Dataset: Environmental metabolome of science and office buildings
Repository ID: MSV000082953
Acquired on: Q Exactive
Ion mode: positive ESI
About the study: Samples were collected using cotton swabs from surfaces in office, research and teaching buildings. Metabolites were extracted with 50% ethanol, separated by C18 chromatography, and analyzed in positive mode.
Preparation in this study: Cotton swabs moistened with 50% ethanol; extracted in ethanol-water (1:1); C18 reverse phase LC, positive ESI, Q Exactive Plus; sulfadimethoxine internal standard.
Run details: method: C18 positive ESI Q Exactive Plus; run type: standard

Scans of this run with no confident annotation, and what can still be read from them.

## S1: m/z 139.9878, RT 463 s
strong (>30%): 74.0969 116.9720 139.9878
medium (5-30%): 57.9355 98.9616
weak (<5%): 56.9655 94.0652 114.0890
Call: Likely inorganic or metal-containing ion. This scan alone may not settle the call. Confidence 0.78.

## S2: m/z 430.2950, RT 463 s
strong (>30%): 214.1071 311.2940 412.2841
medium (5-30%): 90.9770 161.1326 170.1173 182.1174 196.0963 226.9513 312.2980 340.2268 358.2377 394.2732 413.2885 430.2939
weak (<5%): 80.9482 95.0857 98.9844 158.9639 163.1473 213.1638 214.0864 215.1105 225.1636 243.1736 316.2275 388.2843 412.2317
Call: Composition C26H40NO4+; not identified further. Confidence 1.00.
Fragment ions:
430.2939 C26H40NO4+ precursor
412.2841 C26H38NO3+ (H2O lost)
394.2732 C26H36NO2+ (2 H2O lost)
358.2377 C22H32NO3+ (C4H8O lost)
340.2268 C22H30NO2+ (C4H10O2 lost)
316.2275 C20H30NO2+
214.1071 C10H16NO4+
196.0963 C10H14NO3+
182.1174 C10H16NO2+
170.1173 C9H16NO2+
161.1326 C12H17+
95.0857 C7H11+

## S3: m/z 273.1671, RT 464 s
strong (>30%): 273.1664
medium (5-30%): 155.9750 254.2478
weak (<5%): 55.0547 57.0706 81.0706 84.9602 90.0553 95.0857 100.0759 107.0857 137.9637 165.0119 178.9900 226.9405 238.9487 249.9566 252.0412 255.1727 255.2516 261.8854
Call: Low-mass fragments fit 107.0857 C8H11+, 100.0759 C5H10NO+, 95.0857 C7H11+, 81.0706 C6H9+, 57.0706 C4H9+, 55.0547 C4H7+.

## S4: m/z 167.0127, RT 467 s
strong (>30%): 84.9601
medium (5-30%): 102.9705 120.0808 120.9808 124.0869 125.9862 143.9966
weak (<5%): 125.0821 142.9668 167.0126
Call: Likely inorganic or metal-containing ion. Confidence 0.80.

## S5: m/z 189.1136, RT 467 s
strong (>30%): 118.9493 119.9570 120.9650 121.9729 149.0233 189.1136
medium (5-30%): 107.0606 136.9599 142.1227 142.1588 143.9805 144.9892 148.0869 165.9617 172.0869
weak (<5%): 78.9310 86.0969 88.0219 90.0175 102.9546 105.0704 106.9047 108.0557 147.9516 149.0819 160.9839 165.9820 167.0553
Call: Best ion formula, uncertain: C10H13N4+. This scan alone may not settle the call. Some main peaks are unassigned, so the spectrum may be mixed.

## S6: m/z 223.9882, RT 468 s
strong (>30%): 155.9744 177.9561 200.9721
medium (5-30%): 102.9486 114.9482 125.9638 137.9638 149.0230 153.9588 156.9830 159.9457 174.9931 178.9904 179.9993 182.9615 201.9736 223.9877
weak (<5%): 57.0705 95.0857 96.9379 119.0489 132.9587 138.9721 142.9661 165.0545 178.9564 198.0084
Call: Likely inorganic or metal-containing ion. Confidence 0.80.

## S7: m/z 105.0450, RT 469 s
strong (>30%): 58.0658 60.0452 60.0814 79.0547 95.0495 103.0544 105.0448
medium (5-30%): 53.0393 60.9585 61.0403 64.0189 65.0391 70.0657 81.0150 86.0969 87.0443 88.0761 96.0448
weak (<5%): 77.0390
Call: Low-mass fragments fit 64.0189 C4H2N+, 53.0393 C4H5+.

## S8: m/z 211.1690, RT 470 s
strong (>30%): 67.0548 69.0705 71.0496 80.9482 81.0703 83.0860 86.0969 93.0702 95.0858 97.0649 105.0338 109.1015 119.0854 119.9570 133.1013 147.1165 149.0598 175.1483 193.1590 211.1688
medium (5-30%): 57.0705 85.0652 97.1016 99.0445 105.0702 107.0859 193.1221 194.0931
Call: Losses from the precursor: H2O to 193.1590, 2 H2O to 175.1483. Low-mass fragments fit 109.1015 C8H13+, 107.0859 C8H11+, 99.0445 C5H7O2+, 97.1016 C7H13+, 97.0649 C6H9O+, 95.0858 C7H11+, 93.0702 C7H9+, 85.0652 C5H9O+, 83.0860 C6H11+, 81.0703 C6H9+, 71.0496 C4H7O+, 69.0705 C5H9+, 67.0548 C5H7+, 57.0705 C4H9+.

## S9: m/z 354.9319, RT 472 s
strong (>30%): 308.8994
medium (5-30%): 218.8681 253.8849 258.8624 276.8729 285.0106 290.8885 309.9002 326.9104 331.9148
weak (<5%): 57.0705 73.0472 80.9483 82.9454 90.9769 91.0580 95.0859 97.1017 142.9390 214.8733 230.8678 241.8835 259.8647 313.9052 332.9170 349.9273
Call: Likely inorganic or metal-containing ion. Confidence 0.80.

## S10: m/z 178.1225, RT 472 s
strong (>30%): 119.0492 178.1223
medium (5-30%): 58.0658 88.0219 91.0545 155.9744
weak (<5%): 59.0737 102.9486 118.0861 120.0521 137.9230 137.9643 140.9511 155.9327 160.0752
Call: Composition C11H16NO+; not identified further. This scan alone may not settle the call. Confidence 0.98.
Structure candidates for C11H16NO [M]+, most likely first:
trimethyl(phenacyl)azanium, C[N+](C)(C)CC(=O)c1ccccc1 0.20
(3-formylphenyl)methyl-trimethylazanium, C[N+](C)(C)Cc1cccc(C=O)c1 0.16
(2-formylphenyl)methyl-trimethylazanium, C[N+](C)(C)Cc1ccccc1C=O 0.15
(4-formylphenyl)methyl-trimethylazanium, C[N+](C)(C)Cc1ccc(C=O)cc1 0.03
not listed 0.46
Fragment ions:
178.1223 C11H16NO+ precursor
119.0492 C8H7O+ (C3H9N lost)
91.0545 C7H7+ (C4H9NO lost)
58.0658 C3H8N+

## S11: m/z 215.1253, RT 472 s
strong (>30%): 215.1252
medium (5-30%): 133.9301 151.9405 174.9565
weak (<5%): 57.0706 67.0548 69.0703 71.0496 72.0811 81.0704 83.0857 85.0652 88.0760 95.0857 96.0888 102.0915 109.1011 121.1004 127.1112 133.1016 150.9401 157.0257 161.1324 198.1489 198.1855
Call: Best ion formula, uncertain: C9H20NaO4+. This spectrum alone may not be enough to confirm it.

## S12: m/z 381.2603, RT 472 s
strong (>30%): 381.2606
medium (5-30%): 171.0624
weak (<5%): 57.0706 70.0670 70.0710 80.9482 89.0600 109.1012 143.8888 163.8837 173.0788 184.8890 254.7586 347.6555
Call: Low-mass fragments fit 109.1012 C8H13+, 89.0600 C4H9O2+, 57.0706 C4H9+.

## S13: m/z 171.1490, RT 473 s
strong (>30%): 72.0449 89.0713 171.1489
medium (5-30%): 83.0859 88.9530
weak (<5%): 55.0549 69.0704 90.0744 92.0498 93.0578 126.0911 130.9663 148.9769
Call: [M+H]+ of C9H18N2O; best candidate, uncertain: 3-Cyclohexyl-1,1-dimethylurea, CN(C)C(=O)NC1CCCCC1. Confidence 0.54.
Structure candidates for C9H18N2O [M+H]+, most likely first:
3-Cyclohexyl-1,1-dimethylurea, CN(C)C(=O)NC1CCCCC1 0.54
not listed 0.46
Fragment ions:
171.1489 C9H19N2O+ precursor
89.0713 C3H9N2O+ (C6H10 lost)
83.0859 C6H11+ (C3H8N2O lost)
72.0449 C3H6NO+ (C6H13N lost)
55.0549 C4H7+

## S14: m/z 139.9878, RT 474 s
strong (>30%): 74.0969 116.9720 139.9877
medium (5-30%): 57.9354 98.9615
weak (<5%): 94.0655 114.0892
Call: Likely inorganic or metal-containing ion. This scan alone may not settle the call. Confidence 0.78.

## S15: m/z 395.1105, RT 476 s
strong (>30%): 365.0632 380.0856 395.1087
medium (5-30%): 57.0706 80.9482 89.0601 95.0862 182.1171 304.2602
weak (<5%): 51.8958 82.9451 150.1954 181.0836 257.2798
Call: [M+Na]+ of C20H20O7; best candidate, uncertain: Tangeritin, COc1ccc(-c2cc(=O)c3c(OC)c(OC)c(OC)c(OC)c3o2)cc1. Likely class: Flavonoids. Confidence 0.63.
Structure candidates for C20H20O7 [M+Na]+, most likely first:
Tangeritin, COc1ccc(-c2cc(=O)c3c(OC)c(OC)c(OC)c(OC)c3o2)cc1 0.63
5,6,7,8-tetramethoxy-2-(2-methoxyphenyl)chromen-4-one, COc1ccccc1-c1cc(=O)c2c(OC)c(OC)c(OC)c(OC)c2o1 0.05
Sinensetin, COc1ccc(-c2cc(=O)c3c(OC)c(OC)c(OC)cc3o2)cc1OC 0.04
not listed 0.28
Fragment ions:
395.1087 C20H20NaO7+ precursor
380.0856 C19H17NaO7+•
365.0632 C18H14NaO7+ (C2H6 lost)
181.0836 C8H14NaO3+
95.0862 C7H11+
89.0601 C4H9O2+
57.0706 C4H9+

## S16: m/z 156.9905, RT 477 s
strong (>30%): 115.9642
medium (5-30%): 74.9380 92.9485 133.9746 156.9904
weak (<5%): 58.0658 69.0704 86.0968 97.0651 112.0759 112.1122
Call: Likely inorganic or metal-containing ion. Confidence 0.80.

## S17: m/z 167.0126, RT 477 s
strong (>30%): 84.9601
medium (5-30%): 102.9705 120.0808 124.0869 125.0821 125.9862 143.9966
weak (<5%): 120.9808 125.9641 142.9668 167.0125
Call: Reads as calcium adduct ion (CaC5H7N2O2+). Confidence 0.86.

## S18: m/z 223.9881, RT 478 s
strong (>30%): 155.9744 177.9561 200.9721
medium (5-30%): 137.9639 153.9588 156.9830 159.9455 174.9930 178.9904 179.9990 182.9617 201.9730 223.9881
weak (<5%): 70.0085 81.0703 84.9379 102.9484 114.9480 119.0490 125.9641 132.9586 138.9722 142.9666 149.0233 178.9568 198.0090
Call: Likely inorganic or metal-containing ion. Confidence 0.80.

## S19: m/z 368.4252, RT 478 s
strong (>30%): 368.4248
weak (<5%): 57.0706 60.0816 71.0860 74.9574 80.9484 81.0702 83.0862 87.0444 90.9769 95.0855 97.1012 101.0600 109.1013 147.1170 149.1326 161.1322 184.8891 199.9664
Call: Composition C25H54N+; not identified further. This scan alone may not settle the call.
